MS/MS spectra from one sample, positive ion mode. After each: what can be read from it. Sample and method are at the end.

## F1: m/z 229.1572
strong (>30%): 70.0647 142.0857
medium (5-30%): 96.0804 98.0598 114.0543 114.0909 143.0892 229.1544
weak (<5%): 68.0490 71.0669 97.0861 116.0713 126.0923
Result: Likely formula C11H20N2O3 ([M+H]+, ion C11H21N2O3+). RT 0.4 min.
Annotated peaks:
- 229.1544 = C11H21N2O3+ precursor
- 142.0857 = C7H12NO2+ (C4H9NO lost)
- 116.0713 = C5H10NO2+ (C6H11NO lost)
- 114.0909 = C6H12NO+ (C5H9NO2 lost)
- 114.0543 = C5H8NO2+ (C6H13NO lost)
- 98.0598 = C5H8NO+ (C6H13NO2 lost)
- 96.0804 = C6H10N+ (C5H11NO3 lost)
- 70.0647 = C4H8N+ (C7H13NO3 lost)

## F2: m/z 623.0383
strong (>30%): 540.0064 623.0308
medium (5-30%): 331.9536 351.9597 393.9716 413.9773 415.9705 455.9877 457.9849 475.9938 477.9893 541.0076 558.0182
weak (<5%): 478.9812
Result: Reads as inorganic or metal-containing ion. A better scan would help confirm this. RT 0.0 min.

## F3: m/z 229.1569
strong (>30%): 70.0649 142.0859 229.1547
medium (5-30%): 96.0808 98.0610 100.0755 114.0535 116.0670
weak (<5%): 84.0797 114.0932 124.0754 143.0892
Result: Likely formula C11H20N2O3 ([M+H]+, ion C11H21N2O3+). RT 0.3 min.
Annotated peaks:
- 229.1547 = C11H21N2O3+ precursor
- 142.0859 = C7H12NO2+ (C4H9NO lost)
- 124.0754 = C7H10NO+ (C4H11NO2 lost)
- 114.0535 = C5H8NO2+ (C6H13NO lost)
- 100.0755 = C5H10NO+ (C6H11NO2 lost)
- 98.0610 = C5H8NO+ (C6H13NO2 lost)
- 96.0808 = C6H10N+ (C5H11NO3 lost)
- 84.0797 = C5H10N+ (C6H11NO3 lost)
- 70.0649 = C4H8N+ (C7H13NO3 lost)

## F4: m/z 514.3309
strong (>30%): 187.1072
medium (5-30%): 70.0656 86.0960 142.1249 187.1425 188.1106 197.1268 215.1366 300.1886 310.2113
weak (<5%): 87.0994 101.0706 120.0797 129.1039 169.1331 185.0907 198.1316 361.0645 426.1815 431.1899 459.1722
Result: Best ion formula, uncertain: C24H44N5O7+. RT 3.3 min.
Annotated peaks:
- 215.1366 = C10H19N2O3+
- 197.1268 = C10H17N2O2+
- 187.1425 = C9H19N2O2+
- 187.1072 = C8H15N2O3+
- 86.0960 = C5H12N+
- 70.0656 = C4H8N+

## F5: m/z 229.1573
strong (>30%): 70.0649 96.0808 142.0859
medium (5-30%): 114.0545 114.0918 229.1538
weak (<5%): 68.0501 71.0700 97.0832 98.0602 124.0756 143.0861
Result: Likely formula C11H20N2O3 ([M+H]+, ion C11H21N2O3+). RT 0.4 min.
Annotated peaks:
- 229.1538 = C11H21N2O3+ precursor
- 142.0859 = C7H12NO2+ (C4H9NO lost)
- 114.0918 = C6H12NO+ (C5H9NO2 lost)
- 114.0545 = C5H8NO2+ (C6H13NO lost)
- 98.0602 = C5H8NO+ (C6H13NO2 lost)
- 96.0808 = C6H10N+ (C5H11NO3 lost)
- 70.0649 = C4H8N+ (C7H13NO3 lost)

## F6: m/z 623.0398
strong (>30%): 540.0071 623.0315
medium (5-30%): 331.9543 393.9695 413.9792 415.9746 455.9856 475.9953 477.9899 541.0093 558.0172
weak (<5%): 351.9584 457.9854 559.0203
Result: Reads as inorganic or metal-containing ion. A better scan would help confirm this. RT 0.6 min.

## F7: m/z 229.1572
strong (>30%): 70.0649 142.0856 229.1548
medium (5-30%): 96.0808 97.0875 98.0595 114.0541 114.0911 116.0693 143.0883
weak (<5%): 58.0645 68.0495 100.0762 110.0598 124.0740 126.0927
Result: Likely formula C11H20N2O3 ([M+H]+, ion C11H21N2O3+). RT 0.3 min.
Annotated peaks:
- 229.1548 = C11H21N2O3+ precursor
- 142.0856 = C7H12NO2+ (C4H9NO lost)
- 116.0693 = C5H10NO2+ (C6H11NO lost)
- 114.0911 = C6H12NO+ (C5H9NO2 lost)
- 114.0541 = C5H8NO2+ (C6H13NO lost)
- 100.0762 = C5H10NO+ (C6H11NO2 lost)
- 98.0595 = C5H8NO+ (C6H13NO2 lost)
- 96.0808 = C6H10N+ (C5H11NO3 lost)
- 70.0649 = C4H8N+ (C7H13NO3 lost)

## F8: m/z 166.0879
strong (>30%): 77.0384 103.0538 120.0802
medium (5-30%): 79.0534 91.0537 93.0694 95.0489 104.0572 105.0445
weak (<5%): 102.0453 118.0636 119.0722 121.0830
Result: Tentatively Phenylalanine, NC(Cc1ccccc1)C(=O)O (C9H11NO2, [M+H]+). RT 0.6 min.
Annotated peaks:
- 120.0802 = C8H10N+ (CH2O2 lost)
- 103.0538 = C8H7+ (CH5NO2 lost)
- 95.0489 = C6H7O+ (C3H5NO lost)
- 93.0694 = C7H9+ (C2H3NO2 lost)
- 91.0537 = C7H7+ (C2H5NO2 lost)
- 79.0534 = C6H7+ (C3H5NO2 lost)
- 77.0384 = C6H5+ (C3H7NO2 lost)
Possible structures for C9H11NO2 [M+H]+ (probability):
- Phenylalanine, NC(Cc1ccccc1)C(=O)O 0.67
- none of these 0.33

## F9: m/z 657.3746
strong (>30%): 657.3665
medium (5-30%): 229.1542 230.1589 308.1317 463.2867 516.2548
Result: Ion formula C28H58NaO15+; adduct and structure open. Another ion of the same compound would help confirm this. RT 3.5 min.

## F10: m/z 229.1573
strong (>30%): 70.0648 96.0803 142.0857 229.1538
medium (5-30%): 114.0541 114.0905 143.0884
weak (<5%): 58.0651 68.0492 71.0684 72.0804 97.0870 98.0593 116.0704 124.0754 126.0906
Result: Likely formula C11H20N2O3 ([M+H]+, ion C11H21N2O3+). RT 0.4 min.
Annotated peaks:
- 229.1538 = C11H21N2O3+ precursor
- 142.0857 = C7H12NO2+ (C4H9NO lost)
- 114.0905 = C6H12NO+ (C5H9NO2 lost)
- 114.0541 = C5H8NO2+ (C6H13NO lost)
- 96.0803 = C6H10N+ (C5H11NO3 lost)
- 70.0648 = C4H8N+ (C7H13NO3 lost)
- 68.0492 = C4H6N+ (C7H15NO3 lost)

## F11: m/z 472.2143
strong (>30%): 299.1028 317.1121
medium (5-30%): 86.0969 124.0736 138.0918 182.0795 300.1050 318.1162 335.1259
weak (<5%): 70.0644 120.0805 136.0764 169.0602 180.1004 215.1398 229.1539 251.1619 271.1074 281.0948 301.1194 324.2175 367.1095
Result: Best ion formula, uncertain: C24H30N3O7+. RT 3.2 min.
Annotated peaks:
- 281.0948 = C21H13O+ (C3H17N3O6 lost)
- 182.0795 = C9H12NO3+
- 180.1004 = C10H14NO2+
- 138.0918 = C8H12NO+
- 136.0764 = C8H10NO+
- 124.0736 = C7H10NO+
- 120.0805 = C8H10N+
- 86.0969 = C5H12N+
- 70.0644 = C4H8N+

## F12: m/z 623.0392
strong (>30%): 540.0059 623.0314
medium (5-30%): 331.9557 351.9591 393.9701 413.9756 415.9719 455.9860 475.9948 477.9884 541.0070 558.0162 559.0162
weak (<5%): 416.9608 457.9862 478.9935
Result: Reads as inorganic or metal-containing ion. A better scan would help confirm this. RT 0.6 min.

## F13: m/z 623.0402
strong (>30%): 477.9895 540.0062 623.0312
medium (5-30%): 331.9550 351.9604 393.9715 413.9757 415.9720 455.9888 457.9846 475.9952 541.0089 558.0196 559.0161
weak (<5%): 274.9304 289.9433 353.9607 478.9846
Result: Reads as inorganic or metal-containing ion. A better scan would help confirm this. RT 3.2 min.

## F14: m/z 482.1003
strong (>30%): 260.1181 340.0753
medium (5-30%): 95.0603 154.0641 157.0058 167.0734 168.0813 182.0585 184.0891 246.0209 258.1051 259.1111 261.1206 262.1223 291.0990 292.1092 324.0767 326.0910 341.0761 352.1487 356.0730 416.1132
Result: Tentatively O=S(=O)(Nc1ccccn1)c1ccc(Nc2ccc(S(=O)(=O)Nc3ccccn3)cc2)cc1 (C22H19N5O4S2, [M+H]+). A better scan would help confirm this. RT 3.6 min.
Annotated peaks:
- 416.1132 = C22H18N5O2S+ (H2O2S lost)
- 291.0990 = C19H15O3+ (C3H5N5OS2 lost)
- 246.0209 = C12H8NO3S+
- 157.0058 = C5H5N2O2S+
- 95.0603 = C5H7N2+
Possible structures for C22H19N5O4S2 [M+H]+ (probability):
- O=S(=O)(Nc1ccccn1)c1ccc(Nc2ccc(S(=O)(=O)Nc3ccccn3)cc2)cc1 0.68
- none of these 0.32

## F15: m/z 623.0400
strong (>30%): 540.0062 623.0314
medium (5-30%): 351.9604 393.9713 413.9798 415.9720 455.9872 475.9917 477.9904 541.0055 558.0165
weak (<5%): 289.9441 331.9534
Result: Reads as inorganic or metal-containing ion. A better scan would help confirm this. RT 0.1 min.

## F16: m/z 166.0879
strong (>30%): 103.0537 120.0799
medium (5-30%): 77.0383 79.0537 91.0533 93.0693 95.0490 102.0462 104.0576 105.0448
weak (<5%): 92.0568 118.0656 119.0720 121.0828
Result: Tentatively Phenylalanine, NC(Cc1ccccc1)C(=O)O (C9H11NO2, [M+H]+). RT 0.5 min.
Annotated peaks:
- 120.0799 = C8H10N+ (CH2O2 lost)
- 103.0537 = C8H7+ (CH5NO2 lost)
- 95.0490 = C6H7O+ (C3H5NO lost)
- 93.0693 = C7H9+ (C2H3NO2 lost)
- 91.0533 = C7H7+ (C2H5NO2 lost)
- 79.0537 = C6H7+ (C3H5NO2 lost)
- 77.0383 = C6H5+ (C3H7NO2 lost)
Possible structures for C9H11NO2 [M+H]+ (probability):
- Phenylalanine, NC(Cc1ccccc1)C(=O)O 0.68
- none of these 0.32

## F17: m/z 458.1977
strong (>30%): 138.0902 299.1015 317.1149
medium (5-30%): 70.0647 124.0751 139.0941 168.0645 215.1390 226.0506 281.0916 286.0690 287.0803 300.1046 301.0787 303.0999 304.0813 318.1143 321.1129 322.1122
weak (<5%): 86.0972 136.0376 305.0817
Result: Best ion formula, uncertain: C23H28N3O7+. RT 3.2 min.
Annotated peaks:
- 321.1129 = C20H17O4+ (C3H11N3O3 lost)
- 318.1143 = C20H16NO3+ (C3H12N2O4 lost)
- 304.0813 = C15H14NO6+ (C8H14N2O lost)
- 303.0999 = C20H15O3+ (C3H13N3O4 lost)
- 301.0787 = C15H13N2O5+ (C8H15NO2 lost)
- 286.0690 = C15H12NO5+ (C8H16N2O2 lost)
- 226.0506 = C13H8NO3+
- 215.1390 = C10H19N2O3+
- 168.0645 = C8H10NO3+
- 138.0902 = C8H12NO+
- 124.0751 = C7H10NO+
- 86.0972 = C5H12N+
- 70.0647 = C4H8N+

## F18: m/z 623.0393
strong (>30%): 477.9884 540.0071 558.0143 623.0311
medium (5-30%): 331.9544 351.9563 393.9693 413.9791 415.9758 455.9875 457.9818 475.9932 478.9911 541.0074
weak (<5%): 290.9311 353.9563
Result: Reads as inorganic or metal-containing ion. A better scan would help confirm this. RT 2.2 min.

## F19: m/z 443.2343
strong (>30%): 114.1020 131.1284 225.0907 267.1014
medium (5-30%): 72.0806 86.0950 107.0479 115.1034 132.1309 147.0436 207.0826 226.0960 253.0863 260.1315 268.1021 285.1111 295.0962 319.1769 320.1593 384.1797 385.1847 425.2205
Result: Likely formula C23H30N4O5 ([M+H]+, ion C23H31N4O5+). RT 3.4 min.
Annotated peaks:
- 425.2205 = C23H29N4O4+ (H2O lost)
- 385.1847 = C20H25N4O4+ (C3H6O lost)
- 384.1797 = C22H26NO5+ (CH5N3 lost)
- 295.0962 = C18H15O4+ (C5H16N4O lost)
- 285.1111 = C17H17O4+ (C6H14N4O lost)
- 267.1014 = C17H15O3+ (C6H16N4O2 lost)
- 253.0863 = C16H13O3+ (C7H18N4O2 lost)
- 225.0907 = C15H13O2+
- 147.0436 = C9H7O2+
- 131.1284 = C5H15N4+
- 114.1020 = C5H12N3+
- 107.0479 = C7H7O+
- 86.0950 = C5H12N+
- 72.0806 = C4H10N+

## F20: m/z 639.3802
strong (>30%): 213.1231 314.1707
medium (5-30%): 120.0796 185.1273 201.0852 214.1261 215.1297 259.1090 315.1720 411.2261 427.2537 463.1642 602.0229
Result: Best ion formula, uncertain: C30H51N6O9+. A better scan would help confirm this. RT 3.1 min.
Annotated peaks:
- 411.2261 = C19H31N4O6+
- 213.1231 = C10H17N2O3+
- 185.1273 = C9H17N2O2+
- 120.0796 = C8H10N+

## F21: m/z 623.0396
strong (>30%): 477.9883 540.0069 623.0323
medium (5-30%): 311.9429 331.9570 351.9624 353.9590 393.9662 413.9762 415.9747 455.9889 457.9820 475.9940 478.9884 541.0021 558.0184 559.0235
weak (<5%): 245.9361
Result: Reads as inorganic or metal-containing ion. A better scan would help confirm this. RT 2.7 min.

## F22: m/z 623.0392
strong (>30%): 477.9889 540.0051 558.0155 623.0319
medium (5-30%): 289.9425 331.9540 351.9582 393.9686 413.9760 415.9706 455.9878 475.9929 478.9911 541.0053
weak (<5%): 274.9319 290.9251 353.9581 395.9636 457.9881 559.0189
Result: Reads as inorganic or metal-containing ion. A better scan would help confirm this. RT 1.1 min.

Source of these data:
Organism or sample type: Homo sapiens
Instrument: maXis
Preparation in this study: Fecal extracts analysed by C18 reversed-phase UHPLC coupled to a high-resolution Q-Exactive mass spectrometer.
Clinical group: Crohn's disease
Material: feces
Study: IBD Severity Part 2 Human Samples
